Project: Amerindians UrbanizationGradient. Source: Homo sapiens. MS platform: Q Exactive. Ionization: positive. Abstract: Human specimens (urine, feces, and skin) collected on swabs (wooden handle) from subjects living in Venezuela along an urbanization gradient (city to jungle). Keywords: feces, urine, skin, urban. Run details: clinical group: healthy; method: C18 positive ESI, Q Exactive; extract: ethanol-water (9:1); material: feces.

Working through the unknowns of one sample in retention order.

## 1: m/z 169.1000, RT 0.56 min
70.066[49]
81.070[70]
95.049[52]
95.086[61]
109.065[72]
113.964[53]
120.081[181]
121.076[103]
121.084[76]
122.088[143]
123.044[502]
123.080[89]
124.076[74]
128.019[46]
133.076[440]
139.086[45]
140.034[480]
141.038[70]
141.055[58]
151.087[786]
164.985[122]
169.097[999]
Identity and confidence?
Low-mass fragments fit 95.086 C7H11+, 81.070 C6H9+.

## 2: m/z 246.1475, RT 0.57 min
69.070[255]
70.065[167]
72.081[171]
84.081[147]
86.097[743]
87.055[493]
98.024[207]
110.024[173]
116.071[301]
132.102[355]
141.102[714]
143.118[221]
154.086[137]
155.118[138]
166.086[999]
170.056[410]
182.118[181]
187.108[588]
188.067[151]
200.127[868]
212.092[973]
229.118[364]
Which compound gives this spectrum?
Low-mass fragments fit 116.071 C5H10NO2+, 110.024 C5H4NO2+, 98.024 C4H4NO2+, 86.097 C5H12N+, 84.081 C5H10N+, 72.081 C4H10N+, 70.065 C4H8N+, 69.070 C5H9+. Commonly read as 86.097 (leucine or isoleucine immonium), 70.065 (proline immonium), though other structures fit.

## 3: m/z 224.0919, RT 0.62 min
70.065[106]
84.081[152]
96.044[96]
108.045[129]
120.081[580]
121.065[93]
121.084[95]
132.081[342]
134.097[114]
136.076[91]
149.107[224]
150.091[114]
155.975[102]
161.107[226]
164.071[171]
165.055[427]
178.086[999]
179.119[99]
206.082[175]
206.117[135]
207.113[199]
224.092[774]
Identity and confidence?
Mass differences fit H2O to 206.082, CH2O2 to 178.086, C2H4O2 to 164.071, C2H2O3 to 150.091. Peaks explained: 206.082 C11H12NO3+, 178.086 C10H12NO2+, 165.055 C9H9O3+, 164.071 C9H10NO2+, 132.081 C9H10N+, 120.081 C8H10N+. C11H14NO4+; most likely C11H13NO4 as [M+H]+. No structure assigned. Confidence 0.90.

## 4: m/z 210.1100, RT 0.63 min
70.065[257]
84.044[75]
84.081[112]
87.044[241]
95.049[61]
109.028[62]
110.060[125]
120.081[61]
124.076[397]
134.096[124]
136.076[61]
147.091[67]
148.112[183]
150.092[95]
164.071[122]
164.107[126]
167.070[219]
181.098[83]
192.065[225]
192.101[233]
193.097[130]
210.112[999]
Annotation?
Low-mass fragments fit 87.044 C4H7O2+, 84.081 C5H10N+, 84.044 C4H6NO+, 70.065 C4H8N+. Commonly read as 84.081 (lysine or pipecolate immonium), 84.044 (glutamate or glutamine fragment), 70.065 (proline immonium), though other structures fit.

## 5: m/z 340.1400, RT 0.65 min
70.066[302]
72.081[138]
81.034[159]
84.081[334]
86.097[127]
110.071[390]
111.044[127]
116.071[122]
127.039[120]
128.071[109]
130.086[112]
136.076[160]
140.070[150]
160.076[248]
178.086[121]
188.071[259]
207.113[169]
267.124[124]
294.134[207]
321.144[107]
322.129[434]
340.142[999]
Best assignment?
Mass differences fit H2O to 322.129, CH2O2 to 294.134, C6H10O5 to 178.086, C6H12O6 to 160.076. Low-mass fragments fit 116.071 C5H10NO2+, 86.097 C5H12N+, 84.081 C5H10N+, 72.081 C4H10N+, 70.066 C4H8N+. Commonly read as 86.097 (leucine or isoleucine immonium), 84.081 (lysine or pipecolate immonium), 70.066 (proline immonium), though other structures fit.

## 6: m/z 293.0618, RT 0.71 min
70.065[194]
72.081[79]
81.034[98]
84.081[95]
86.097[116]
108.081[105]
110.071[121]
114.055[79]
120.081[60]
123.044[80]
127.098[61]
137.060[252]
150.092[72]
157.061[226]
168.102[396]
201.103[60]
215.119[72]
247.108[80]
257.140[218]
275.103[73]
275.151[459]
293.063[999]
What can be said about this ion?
Low-mass fragments fit 86.097 C5H12N+, 84.081 C5H10N+, 81.034 C5H5O+, 72.081 C4H10N+, 70.065 C4H8N+. Commonly read as 86.097 (leucine or isoleucine immonium), 84.081 (lysine or pipecolate immonium), 70.065 (proline immonium), though other structures fit.

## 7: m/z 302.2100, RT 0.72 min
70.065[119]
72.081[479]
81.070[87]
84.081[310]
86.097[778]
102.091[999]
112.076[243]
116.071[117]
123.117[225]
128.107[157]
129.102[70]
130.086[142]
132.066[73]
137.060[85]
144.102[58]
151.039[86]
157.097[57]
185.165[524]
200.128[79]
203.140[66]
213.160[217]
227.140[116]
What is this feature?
Low-mass fragments fit 123.117 C9H15+, 116.071 C5H10NO2+, 86.097 C5H12N+, 84.081 C5H10N+, 81.070 C6H9+, 72.081 C4H10N+, 70.065 C4H8N+. Commonly read as 86.097 (leucine or isoleucine immonium), 84.081 (lysine or pipecolate immonium), though other structures fit.

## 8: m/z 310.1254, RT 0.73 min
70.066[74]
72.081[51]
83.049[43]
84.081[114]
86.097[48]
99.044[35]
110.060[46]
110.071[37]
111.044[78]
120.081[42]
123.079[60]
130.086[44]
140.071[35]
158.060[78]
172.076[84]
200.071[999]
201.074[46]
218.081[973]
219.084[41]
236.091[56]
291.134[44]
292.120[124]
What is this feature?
Tentative composition C13H21NNaO6+. This ion alone may not settle the call. Confidence 0.68.

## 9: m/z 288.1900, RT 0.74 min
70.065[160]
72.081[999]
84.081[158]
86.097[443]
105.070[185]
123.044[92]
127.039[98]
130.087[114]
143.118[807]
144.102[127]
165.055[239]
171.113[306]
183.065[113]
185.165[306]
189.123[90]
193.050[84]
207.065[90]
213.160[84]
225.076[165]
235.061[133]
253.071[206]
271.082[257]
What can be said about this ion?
Low-mass fragments fit 86.097 C5H12N+, 84.081 C5H10N+, 72.081 C4H10N+, 70.065 C4H8N+. Commonly read as 86.097 (leucine or isoleucine immonium), 84.081 (lysine or pipecolate immonium), 70.065 (proline immonium), though other structures fit.

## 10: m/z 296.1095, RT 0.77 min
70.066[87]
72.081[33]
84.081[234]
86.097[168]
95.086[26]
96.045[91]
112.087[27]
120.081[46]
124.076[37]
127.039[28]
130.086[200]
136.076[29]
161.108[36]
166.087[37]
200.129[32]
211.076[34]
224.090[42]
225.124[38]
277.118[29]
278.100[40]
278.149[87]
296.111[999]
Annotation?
Mass differences fit H2O to 278.100. Low-mass fragments fit 127.039 C6H7O3+, 120.081 C8H10N+, 95.086 C7H11+, 86.097 C5H12N+, 84.081 C5H10N+, 72.081 C4H10N+, 70.066 C4H8N+. Commonly read as 120.081 (phenylalanine immonium), 86.097 (leucine or isoleucine immonium), 84.081 (lysine or pipecolate immonium), though other structures fit. Ranked ion formulas (unconfirmed): C9H18N3O8+ (score 0.16, explains 71%).

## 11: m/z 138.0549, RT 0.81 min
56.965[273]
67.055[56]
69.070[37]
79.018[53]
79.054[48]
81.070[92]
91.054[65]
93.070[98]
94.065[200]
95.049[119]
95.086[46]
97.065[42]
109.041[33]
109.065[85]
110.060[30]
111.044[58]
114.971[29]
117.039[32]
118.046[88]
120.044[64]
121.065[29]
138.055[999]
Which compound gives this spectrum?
Mass differences fit H2O to 120.044, HCN to 111.044, HNCO to 95.049, CO2 to 94.065. Ion formula C7H8NO2+; adduct and structure open.

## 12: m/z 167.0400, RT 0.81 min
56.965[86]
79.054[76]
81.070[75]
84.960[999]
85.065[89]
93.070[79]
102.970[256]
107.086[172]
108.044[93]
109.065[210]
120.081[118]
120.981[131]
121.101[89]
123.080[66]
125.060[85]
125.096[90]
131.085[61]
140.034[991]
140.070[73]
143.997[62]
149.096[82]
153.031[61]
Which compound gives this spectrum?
Low-mass fragments fit 93.070 C7H9+.

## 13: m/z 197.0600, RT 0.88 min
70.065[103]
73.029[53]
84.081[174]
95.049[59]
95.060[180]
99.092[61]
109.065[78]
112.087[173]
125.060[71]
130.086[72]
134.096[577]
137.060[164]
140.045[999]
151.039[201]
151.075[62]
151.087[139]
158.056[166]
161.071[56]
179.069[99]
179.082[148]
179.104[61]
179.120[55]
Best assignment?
Low-mass fragments fit 134.096 C9H12N+, 99.092 C5H11N2+, 95.060 C5H7N2+, 73.029 C3H5O2+, 70.065 C4H8N+.

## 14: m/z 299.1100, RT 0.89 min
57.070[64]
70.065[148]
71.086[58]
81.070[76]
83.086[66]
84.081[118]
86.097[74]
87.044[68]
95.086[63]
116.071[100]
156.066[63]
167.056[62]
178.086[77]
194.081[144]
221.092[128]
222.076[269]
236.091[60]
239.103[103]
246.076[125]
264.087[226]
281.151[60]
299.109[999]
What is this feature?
Low-mass fragments fit 116.071 C5H10NO2+, 87.044 C4H7O2+, 86.097 C5H12N+, 84.081 C5H10N+, 83.086 C6H11+, 81.070 C6H9+, 70.065 C4H8N+, 57.070 C4H9+. Commonly read as 86.097 (leucine or isoleucine immonium), 84.081 (lysine or pipecolate immonium), 70.065 (proline immonium), though other structures fit.

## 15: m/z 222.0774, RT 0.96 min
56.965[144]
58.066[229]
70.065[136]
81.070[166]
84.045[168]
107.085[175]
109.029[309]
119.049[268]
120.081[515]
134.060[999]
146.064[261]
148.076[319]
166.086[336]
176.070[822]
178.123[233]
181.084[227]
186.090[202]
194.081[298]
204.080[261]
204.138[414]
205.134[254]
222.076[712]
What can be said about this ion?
Tentative composition C11H12NO4+. This scan alone may not settle the call. Confidence 0.72.

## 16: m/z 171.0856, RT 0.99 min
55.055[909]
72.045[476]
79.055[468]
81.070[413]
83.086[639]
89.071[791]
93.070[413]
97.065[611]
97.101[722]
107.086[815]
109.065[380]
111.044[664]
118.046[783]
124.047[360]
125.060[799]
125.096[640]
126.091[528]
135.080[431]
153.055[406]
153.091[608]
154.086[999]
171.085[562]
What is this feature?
Low-mass fragments fit 107.086 C8H11+, 97.101 C7H13+, 93.070 C7H9+, 89.071 C3H9N2O+, 83.086 C6H11+, 79.055 C6H7+, 72.045 C3H6NO+, 55.055 C4H7+.

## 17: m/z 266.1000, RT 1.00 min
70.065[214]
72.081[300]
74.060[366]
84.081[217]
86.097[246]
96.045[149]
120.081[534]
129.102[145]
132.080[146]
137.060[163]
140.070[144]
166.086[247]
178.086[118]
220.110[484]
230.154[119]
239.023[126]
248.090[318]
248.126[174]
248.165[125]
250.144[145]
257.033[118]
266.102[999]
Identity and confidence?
Mass differences fit H2O to 248.090. Tentative composition C16H13N2O2+. The selected precursor is its M+1 isotope peak.

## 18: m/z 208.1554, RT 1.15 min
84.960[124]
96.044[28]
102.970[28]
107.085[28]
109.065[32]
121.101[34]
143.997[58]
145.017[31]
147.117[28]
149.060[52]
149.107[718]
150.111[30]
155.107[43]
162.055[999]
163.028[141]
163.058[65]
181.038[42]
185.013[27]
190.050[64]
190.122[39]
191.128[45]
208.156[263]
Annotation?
Tentative composition C10H18N5+. The call may need more than this one scan. Some main peaks are unassigned, so the spectrum may be mixed.

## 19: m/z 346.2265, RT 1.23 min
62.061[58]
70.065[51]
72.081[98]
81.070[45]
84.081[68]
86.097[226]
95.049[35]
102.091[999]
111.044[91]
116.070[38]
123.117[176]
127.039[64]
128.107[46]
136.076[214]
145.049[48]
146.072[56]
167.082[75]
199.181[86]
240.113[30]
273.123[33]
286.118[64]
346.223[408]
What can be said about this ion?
Low-mass fragments fit 123.117 C9H15+, 86.097 C5H12N+, 84.081 C5H10N+, 72.081 C4H10N+, 70.065 C4H8N+, 62.061 C2H8NO+. Commonly read as 86.097 (leucine or isoleucine immonium), though other structures fit.

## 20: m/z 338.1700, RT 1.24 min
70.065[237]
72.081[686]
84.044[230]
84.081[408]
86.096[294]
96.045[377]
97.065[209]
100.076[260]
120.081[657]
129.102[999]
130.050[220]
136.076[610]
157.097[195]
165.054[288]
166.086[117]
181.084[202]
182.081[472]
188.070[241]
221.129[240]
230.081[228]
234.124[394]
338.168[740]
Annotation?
Low-mass fragments fit 130.050 C5H8NO3+, 120.081 C8H10N+, 86.096 C5H12N+, 84.081 C5H10N+, 84.044 C4H6NO+, 72.081 C4H10N+, 70.065 C4H8N+. Commonly read as 120.081 (phenylalanine immonium), 86.096 (leucine or isoleucine immonium), 84.081 (lysine or pipecolate immonium), though other structures fit. Ranked ion formulas (unconfirmed): C16H24N3O5+ (score 0.25, explains 100%).

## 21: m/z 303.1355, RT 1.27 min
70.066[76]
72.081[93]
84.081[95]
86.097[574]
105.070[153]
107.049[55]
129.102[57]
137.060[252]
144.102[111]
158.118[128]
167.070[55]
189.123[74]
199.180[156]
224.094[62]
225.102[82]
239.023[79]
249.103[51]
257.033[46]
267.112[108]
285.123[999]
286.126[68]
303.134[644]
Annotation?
Low-mass fragments fit 105.070 C8H9+, 86.097 C5H12N+, 84.081 C5H10N+, 72.081 C4H10N+, 70.066 C4H8N+. Commonly read as 86.097 (leucine or isoleucine immonium), though other structures fit. Ranked ion formulas (unconfirmed): C16H19N2O4+ (score 0.27, explains 87%).

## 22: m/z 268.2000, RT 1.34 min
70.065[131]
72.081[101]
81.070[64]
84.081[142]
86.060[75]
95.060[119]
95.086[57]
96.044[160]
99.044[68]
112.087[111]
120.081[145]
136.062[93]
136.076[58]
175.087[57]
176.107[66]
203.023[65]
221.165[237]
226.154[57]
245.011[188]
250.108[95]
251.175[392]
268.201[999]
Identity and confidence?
Mass differences fit C3H6 to 226.154. Low-mass fragments fit 120.081 C8H10N+, 95.060 C5H7N2+, 86.060 C4H8NO+, 84.081 C5H10N+, 81.070 C6H9+, 72.081 C4H10N+, 70.065 C4H8N+. Commonly read as 120.081 (phenylalanine immonium), 84.081 (lysine or pipecolate immonium), 70.065 (proline immonium), though other structures fit.
